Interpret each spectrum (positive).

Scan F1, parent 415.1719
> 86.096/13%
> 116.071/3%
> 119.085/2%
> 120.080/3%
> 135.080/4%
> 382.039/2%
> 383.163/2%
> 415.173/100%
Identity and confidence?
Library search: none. Ranked ion formulas (unconfirmed): C18H27N2O9+ (score 0.10, explains 79%). Low-mass fragments fit 135.080 C9H11O+, 120.080 C8H10N+, 119.085 C9H11+, 116.071 C5H10NO2+, 86.096 C5H12N+. tR 3.0 min.

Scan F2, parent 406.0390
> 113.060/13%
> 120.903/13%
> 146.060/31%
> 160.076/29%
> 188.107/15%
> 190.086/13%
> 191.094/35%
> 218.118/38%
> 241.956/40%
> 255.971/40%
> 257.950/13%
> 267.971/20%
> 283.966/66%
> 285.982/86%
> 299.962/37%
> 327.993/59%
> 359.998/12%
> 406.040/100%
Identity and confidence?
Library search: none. Ranked ion formulas (unconfirmed): C17H17BrN3O4+ (score 0.64, explains 97%). The first would be C17H16BrN3O4 as [M+H]+. Assuming C17H17BrN3O4+: fragment formulas: 359.998 C15H11BrN3O3+, 327.993 C11H11BrN3O4+, 299.962 C9H7BrN3O4+, 285.982 C9H9BrN3O3+, 283.966 C9H7BrN3O3+, 267.971 C9H7BrN3O2+, 257.950 C7H5BrN3O3+, 255.971 C8H7BrN3O2+, 241.956 C7H5BrN3O2+, 218.118 C13H16NO2+, 190.086 C11H12NO2+, 188.107 C12H14NO+, 160.076 C10H10NO+, 146.060 C9H8NO+, 113.060 C6H9O2+. Precursor loses C2H6O to 359.998, C6H6 to 327.993. tR 3.0 min.

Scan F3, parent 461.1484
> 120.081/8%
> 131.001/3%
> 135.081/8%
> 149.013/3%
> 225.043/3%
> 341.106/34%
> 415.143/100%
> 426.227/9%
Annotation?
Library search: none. Ranked ion formulas (unconfirmed): C21H25N4O6S+ (score 0.43, explains 78%). Precursor loses CH2O2 to 415.143. Low-mass fragments fit 135.081 C9H11O+, 120.081 C8H10N+. tR 3.2 min.

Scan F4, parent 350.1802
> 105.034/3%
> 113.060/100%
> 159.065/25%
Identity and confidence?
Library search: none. Ranked ion formulas (unconfirmed): C15H28NO8+ (score 0.90, explains 85%). The first would be C15H24O8 as [M+NH4]+. Assuming C15H28NO8+: peaks explained: 159.065 C7H11O4+, 113.060 C6H9O2+. tR 3.2 min.

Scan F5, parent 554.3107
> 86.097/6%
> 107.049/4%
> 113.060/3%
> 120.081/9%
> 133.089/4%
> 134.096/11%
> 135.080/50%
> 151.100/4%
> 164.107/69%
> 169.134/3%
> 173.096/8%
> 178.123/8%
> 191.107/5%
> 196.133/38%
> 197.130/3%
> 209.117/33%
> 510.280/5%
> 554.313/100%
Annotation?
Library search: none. No formula scored well. Low-mass fragments fit 164.107 C10H14NO+, 135.080 C9H11O+, 134.096 C9H12N+, 120.081 C8H10N+, 107.049 C7H7O+, 86.097 C5H12N+. tR 3.2 min.

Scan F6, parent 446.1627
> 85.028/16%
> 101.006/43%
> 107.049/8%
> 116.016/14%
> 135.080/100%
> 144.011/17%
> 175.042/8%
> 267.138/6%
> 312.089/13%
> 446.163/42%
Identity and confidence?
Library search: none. Ranked ion formulas (unconfirmed): C23H28NO6S+ (score 0.88, explains 100%). Assuming C23H28NO6S+: assigned ions: 312.089 C14H18NO5S+, 267.138 C18H19O2+, 175.042 C7H11O3S+, 144.011 C5H6NO2S+, 135.080 C9H11O+, 116.016 C4H6NOS+, 107.049 C7H7O+, 101.006 C4H5OS+, 85.028 C4H5O2+. tR 3.3 min.

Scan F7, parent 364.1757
> 83.049/20% (C5H7O+)
> 101.060/47% (C5H9O2+)
> 108.081/8% (C7H10N+)
> 113.060/37% (C6H9O2+)
> 120.081/6% (C8H10N+)
> 132.081/5% (C9H10N+)
> 148.076/4% (C9H10NO+)
> 173.081/8% (C8H13O4+ (C11H13NO2 lost))
> 190.122/6% (C12H16NO+ (C7H10O5 lost))
> 236.128/36% (C13H18NO3+ (C6H8O3 lost))
> 248.128/3% (C14H18NO3+ (C5H8O3 lost))
> 260.128/5% (C15H18NO3+ (C4H8O3 lost))
> 274.143/9% (C16H20NO3+ (C3H6O3 lost))
> 318.170/18% (C18H24NO4+ (CH2O2 lost))
> 319.141/3%
> 336.180/11% (C18H26NO5+ (CO lost))
> 346.165/4% (C19H24NO5+ (H2O lost))
> 364.176/100% (C19H26NO6+ precursor)
Annotation?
Ion formula probably C19H26NO6+. A better scan would help confirm this. (p = 0.53). tR 3.3 min.

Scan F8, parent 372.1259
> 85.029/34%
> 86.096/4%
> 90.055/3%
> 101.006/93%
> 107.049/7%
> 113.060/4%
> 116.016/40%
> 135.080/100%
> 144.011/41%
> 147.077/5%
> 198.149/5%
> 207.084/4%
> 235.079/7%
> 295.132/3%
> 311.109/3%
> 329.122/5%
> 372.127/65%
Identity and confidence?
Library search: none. Ranked ion formulas (unconfirmed): C20H22NO4S+ (score 0.85, explains 93%). The first would be C20H21NO4S as [M+H]+. Assuming C20H22NO4S+: assigned ions: 235.079 C13H15O2S+, 144.011 C5H6NO2S+, 135.080 C9H11O+, 116.016 C4H6NOS+, 113.060 C6H9O2+, 107.049 C7H7O+, 101.006 C4H5OS+, 86.096 C5H12N+, 85.029 C4H5O2+. tR 3.3 min.

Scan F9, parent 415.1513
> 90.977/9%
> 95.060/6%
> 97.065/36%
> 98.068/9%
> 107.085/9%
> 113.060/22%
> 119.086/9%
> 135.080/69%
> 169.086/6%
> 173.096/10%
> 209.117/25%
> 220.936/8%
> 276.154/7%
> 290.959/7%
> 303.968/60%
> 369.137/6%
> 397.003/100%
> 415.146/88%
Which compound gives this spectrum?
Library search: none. No formula scored well. Low-mass fragments fit 135.080 C9H11O+, 119.086 C9H11+, 113.060 C6H9O2+, 107.085 C8H11+, 97.065 C6H9O+, 95.060 C5H7N2+. tR 3.5 min.

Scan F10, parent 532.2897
> 88.076/12% (C4H10NO+)
> 89.060/4%
> 100.076/2% (C5H10NO+)
> 101.006/2%
> 113.060/6% (C6H9O2+)
> 116.107/1% (C6H14NO+)
> 118.086/17% (C5H12NO2+)
> 135.081/13% (C9H11O+)
> 143.070/12% (C7H11O3+)
> 144.102/6% (C7H14NO2+)
> 162.113/5% (C7H16NO3+)
> 173.096/5% (C12H13O+)
> 191.107/1% (C12H15O2+)
> 209.116/7%
> 210.120/1%
> 468.206/1%
> 514.280/9% (C29H40NO7+ (H2O lost))
> 532.291/100% (C29H42NO8+ precursor)
What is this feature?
Ion C29H42NO8+, likely [M+H]+ of C29H41NO8; structure open. Likely class: Benzene and substituted derivatives. (p = 0.84). tR 3.6 min.

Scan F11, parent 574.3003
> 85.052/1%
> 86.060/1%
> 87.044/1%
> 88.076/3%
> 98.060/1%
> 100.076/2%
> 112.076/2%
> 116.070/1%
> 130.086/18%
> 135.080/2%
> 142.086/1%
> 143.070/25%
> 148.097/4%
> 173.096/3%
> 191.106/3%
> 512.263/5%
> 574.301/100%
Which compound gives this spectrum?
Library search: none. Ranked ion formulas (unconfirmed): C31H44NO9+ (score 0.76, explains 100%). Assuming C31H44NO9+: main product ions: 512.263 C29H38NO7+, 191.106 C12H15O2+, 173.096 C12H13O+, 143.070 C7H11O3+, 135.080 C9H11O+. tR 3.6 min.

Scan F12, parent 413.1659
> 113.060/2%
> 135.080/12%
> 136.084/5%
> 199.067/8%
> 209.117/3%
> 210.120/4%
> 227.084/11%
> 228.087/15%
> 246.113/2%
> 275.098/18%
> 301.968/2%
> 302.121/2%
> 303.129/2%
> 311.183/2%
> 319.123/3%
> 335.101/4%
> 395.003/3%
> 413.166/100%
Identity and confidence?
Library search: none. Ranked ion formulas (unconfirmed): C20H24F3N2O4+ (score 0.80, explains 85%); C17H25N4O8+ (score 0.19, explains 81%). The first would be C20H23F3N2O4 as [M+H]+. Assuming C20H24F3N2O4+: main product ions: 335.101 C17H14F3N2O2+, 303.129 C17H17F2N2O+, 209.117 C12H17O3+, 135.080 C9H11O+, 113.060 C6H9O2+. tR 3.9 min.

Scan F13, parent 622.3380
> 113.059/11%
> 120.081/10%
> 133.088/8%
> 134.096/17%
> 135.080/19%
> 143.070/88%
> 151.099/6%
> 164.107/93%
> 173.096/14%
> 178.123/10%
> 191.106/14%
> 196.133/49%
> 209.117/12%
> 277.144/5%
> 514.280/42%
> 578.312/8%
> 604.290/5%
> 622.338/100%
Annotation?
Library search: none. Ranked ion formulas (unconfirmed): C36H48NO8+ (score 0.18, explains 94%). Low-mass fragments fit 164.107 C10H14NO+, 143.070 C7H11O3+, 135.080 C9H11O+, 134.096 C9H12N+, 120.081 C8H10N+. tR 4.0 min.

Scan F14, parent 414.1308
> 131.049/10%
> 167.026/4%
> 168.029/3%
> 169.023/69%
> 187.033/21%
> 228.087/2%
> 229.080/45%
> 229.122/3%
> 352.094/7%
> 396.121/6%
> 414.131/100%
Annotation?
Composition C23H21NNaO5+; not identified further. Another ion of the same compound would help confirm this. Some main peaks are unassigned, so the spectrum may be mixed. tR 4.1 min.

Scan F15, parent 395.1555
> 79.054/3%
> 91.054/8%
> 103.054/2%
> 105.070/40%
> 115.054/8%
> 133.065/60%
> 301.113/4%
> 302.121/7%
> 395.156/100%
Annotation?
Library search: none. Ranked ion formulas (unconfirmed): C17H23N4O7+ (score 0.55, explains 100%); C16H27O11+ (score 0.34, explains 97%). The first would be C17H22N4O7 as [M+H]+. Assuming C17H23N4O7+: fragment formulas: 301.113 C11H17N4O6+, 133.065 C9H9O+, 115.054 C9H7+, 105.070 C8H9+, 91.054 C7H7+, 79.054 C6H7+. tR 4.2 min.

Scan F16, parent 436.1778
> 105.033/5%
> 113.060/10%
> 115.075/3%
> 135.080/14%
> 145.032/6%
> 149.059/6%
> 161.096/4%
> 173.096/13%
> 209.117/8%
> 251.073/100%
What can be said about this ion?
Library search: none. Ranked ion formulas (unconfirmed): C22H30NO6S+ (score 0.79, explains 95%). Assuming C22H30NO6S+: peaks explained: 251.073 C13H15O3S+, 209.117 C12H17O3+, 173.096 C12H13O+, 161.096 C11H13O+, 149.059 C9H9O2+, 145.032 C6H9O2S+, 135.080 C9H11O+, 113.060 C6H9O2+, 105.033 C7H5O+. tR 4.2 min.

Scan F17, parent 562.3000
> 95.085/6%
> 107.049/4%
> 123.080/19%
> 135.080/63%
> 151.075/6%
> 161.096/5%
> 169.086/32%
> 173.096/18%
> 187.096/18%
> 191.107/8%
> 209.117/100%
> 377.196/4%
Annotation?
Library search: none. Ranked ion formulas (unconfirmed): C30H44NO9+ (score 0.86, explains 98%). Assuming C30H44NO9+: fragment formulas: 209.117 C12H17O3+, 191.107 C12H15O2+, 187.096 C9H15O4+, 173.096 C12H13O+, 169.086 C9H13O3+, 161.096 C11H13O+, 151.075 C9H11O2+, 135.080 C9H11O+, 123.080 C8H11O+, 95.085 C7H11+. tR 4.2 min.

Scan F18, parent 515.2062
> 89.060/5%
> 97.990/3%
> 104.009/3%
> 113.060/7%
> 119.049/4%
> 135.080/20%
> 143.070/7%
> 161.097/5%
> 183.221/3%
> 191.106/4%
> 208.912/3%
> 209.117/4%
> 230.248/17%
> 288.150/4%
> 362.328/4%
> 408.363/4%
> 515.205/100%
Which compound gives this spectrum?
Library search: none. No formula scored well. Low-mass fragments fit 143.070 C7H11O3+, 135.080 C9H11O+, 113.060 C6H9O2+, 89.060 C4H9O2+. tR 4.3 min.

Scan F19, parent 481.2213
> 105.033/100% (C7H5O+)
> 107.049/4%
> 123.044/10% (C7H7O2+)
> 135.080/49% (C9H11O+)
> 173.096/12% (C12H13O+)
> 179.070/85% (C10H11O3+)
> 191.106/4%
> 209.117/43% (C12H17O3+)
Which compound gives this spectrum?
Ion formula probably C26H34NaO7+. Another ion of the same compound would help confirm this. (p = 0.53). tR 4.4 min.

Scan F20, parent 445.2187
> 87.044/6% (C4H7O2+)
> 119.049/7% (C8H7O+)
> 135.080/4% (C9H11O+)
> 143.070/100% (C7H11O3+)
> 144.074/36%
> 161.096/9% (C11H13O+)
> 173.096/8% (C12H13O+)
> 174.099/6%
> 191.106/33% (C12H15O2+)
> 192.110/29%
> 209.117/3%
> 277.143/4% (C16H21O4+ (C9H12O3 lost))
> 278.146/8%
What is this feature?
Ion C25H33O7+, likely [M+H]+ of C25H32O7; structure open. Likely class: Benzene and substituted derivatives. (p = 0.88). tR 4.4 min.
Candidates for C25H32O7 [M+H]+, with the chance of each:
  C=C(C)C(=O)OCC(O)COc1ccc(C(C)(C)c2ccc(OCC(O)CO)cc2)cc1 (in silico): 0.12
  not listed: 0.88

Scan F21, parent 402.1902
> 83.049/6% (C5H7O+)
> 113.060/100% (C6H9O2+)
> 115.087/20%
> 116.090/7%
> 125.060/5% (C7H9O2+)
> 129.091/11% (C7H13O2+)
> 133.065/7% (C9H9O+)
> 135.080/50% (C9H11O+)
> 157.086/26% (C8H13O3+)
> 173.096/14% (C12H13O+)
> 191.106/13% (C12H15O2+)
> 211.097/12% (C11H15O4+ (C11H13NO2 lost))
> 235.096/67% (C13H15O4+ (C9H13NO2 lost))
> 267.137/10% (C18H19O2+ (C4H9NO4 lost))
> 280.133/4% (C18H18NO2+ (C4H10O4 lost))
> 311.163/4% (C20H23O3+ (C2H5NO3 lost))
> 384.329/5%
> 402.190/15% (C22H28NO6+ precursor)
Identity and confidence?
Ion formula probably C22H28NO6+. (p = 0.58). tR 4.6 min.

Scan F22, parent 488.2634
> 105.033/6% (C7H5O+)
> 113.060/100% (C6H9O2+)
> 135.080/25% (C9H11O+)
> 143.070/46% (C7H11O3+)
> 144.074/16%
> 145.075/7%
> 169.101/5% (C13H13+)
> 173.096/51% (C12H13O+)
> 174.099/4%
> 187.096/6% (C9H15O4+)
> 187.112/5% (C13H15O+)
> 191.107/74% (C12H15O2+)
> 215.107/5% (C14H15O2+)
> 216.110/5%
> 277.143/6% (C16H21O4+)
> 323.164/5% (C21H23O3+ (C6H15NO4 lost))
> 371.023/5%
> 453.225/12% (C27H33O6+ (H2O + NH3 lost))
Best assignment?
Ion formula probably C27H38NO7+. (p = 0.86). tR 4.6 min.

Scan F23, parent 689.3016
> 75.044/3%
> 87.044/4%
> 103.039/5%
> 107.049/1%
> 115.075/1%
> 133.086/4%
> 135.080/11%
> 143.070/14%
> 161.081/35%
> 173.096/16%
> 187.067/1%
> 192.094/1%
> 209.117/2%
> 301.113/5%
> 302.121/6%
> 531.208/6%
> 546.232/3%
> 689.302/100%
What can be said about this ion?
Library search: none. Ranked ion formulas (unconfirmed): C32H49O16+ (score 0.76, explains 98%). The first would be C32H48O16 as [M+H]+. Assuming C32H49O16+: fragments: 531.208 C24H35O13+, 301.113 C10H21O10+, 209.117 C12H17O3+, 173.096 C12H13O+, 161.081 C7H13O4+, 143.070 C7H11O3+, 135.080 C9H11O+, 133.086 C6H13O3+, 115.075 C6H11O2+, 103.039 C4H7O3+, 87.044 C4H7O2+, 75.044 C3H7O2+. tR 4.6 min.

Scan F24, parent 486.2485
> 135.080/13% (C9H11O+)
> 143.070/100% (C7H11O3+)
> 159.117/9% (C12H15+)
> 169.101/18% (C13H13+)
> 171.117/3%
> 173.096/20% (C12H13O+)
> 187.112/15% (C13H15O+)
> 189.127/4%
> 191.107/7% (C12H15O2+)
> 209.117/7% (C12H17O3+)
> 215.107/25% (C14H15O2+)
> 233.117/8% (C14H17O3+)
> 250.090/10%
> 277.143/18% (C16H21O4+)
> 369.024/4%
> 405.206/9% (C26H29O4+ (CH7NO3 lost))
> 423.216/7% (C26H31O5+ (CH5NO2 lost))
> 451.212/8% (C27H31O6+ (H2O + NH3 lost))
Which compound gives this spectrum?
Ion C27H36NO7+, likely [M+NH4]+ of C27H32O7; structure open. Likely class: Benzene and substituted derivatives. (p = 0.85). tR 4.6 min.

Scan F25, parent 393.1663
> 105.033/15% (C7H5O+)
> 226.087/3%
> 316.973/1%
> 348.123/5%
> 393.167/100% (C22H26NaO5+ precursor)
What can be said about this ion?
Ion formula probably C22H26NaO5+. Another ion of the same compound would help confirm this. (p = 0.82). tR 4.7 min.

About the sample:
Organism or sample type: Homo sapiens
Acquired on: Q Exactive
Sample metadata: material: tooth powder; clinical group: no disease reported; extract: methanol-water (1:1); method: C18 reverse phase, ESI positive, Q Exactive
Study: phase2 1000 teeth
